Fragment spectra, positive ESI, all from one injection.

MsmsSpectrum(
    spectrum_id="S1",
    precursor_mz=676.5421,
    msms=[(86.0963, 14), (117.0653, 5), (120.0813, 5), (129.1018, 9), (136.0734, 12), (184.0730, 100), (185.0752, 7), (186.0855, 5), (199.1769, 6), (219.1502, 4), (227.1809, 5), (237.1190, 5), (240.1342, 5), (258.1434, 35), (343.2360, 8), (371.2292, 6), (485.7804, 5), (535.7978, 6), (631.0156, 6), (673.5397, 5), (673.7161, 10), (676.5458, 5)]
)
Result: Low-mass fragments fit 129.1018 C6H13N2O+, 117.0653 C4H9N2O2+, 86.0963 C5H12N+. No confident formula. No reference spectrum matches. Elutes at 13.5 min.

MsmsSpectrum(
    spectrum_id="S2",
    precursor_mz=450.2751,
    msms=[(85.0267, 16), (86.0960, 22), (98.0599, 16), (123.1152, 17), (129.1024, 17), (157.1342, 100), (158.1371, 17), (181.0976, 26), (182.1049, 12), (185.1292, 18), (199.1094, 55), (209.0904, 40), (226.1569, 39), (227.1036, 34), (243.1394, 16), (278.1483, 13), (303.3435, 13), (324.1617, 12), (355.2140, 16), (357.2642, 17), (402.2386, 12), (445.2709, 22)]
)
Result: Low-mass fragments fit 129.1024 C6H13N2O+, 98.0599 C5H8NO+, 86.0960 C5H12N+. Often a marker: 86.0960 (leucine or isoleucine immonium); isomers are possible. No confident formula. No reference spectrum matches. Elutes at 13.5 min.

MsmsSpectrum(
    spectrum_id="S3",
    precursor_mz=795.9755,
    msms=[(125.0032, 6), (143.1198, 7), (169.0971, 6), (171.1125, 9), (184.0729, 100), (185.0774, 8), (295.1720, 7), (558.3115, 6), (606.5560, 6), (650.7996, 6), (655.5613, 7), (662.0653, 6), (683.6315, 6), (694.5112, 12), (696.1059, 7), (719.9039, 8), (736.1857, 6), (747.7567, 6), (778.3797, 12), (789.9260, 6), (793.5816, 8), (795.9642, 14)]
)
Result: Low-mass fragments fit 171.1125 C8H15N2O2+, 169.0971 C8H13N2O2+. No confident formula. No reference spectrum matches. Elutes at 13.5 min.

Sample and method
Sample origin: Homo sapiens
MS platform: maXis
Clinical group: cystic fibrosis
Material: sputum
Extract: ethyl acetate and methanol
Method: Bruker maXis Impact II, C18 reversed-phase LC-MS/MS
Title: Longitudinal CF Sputum Samples
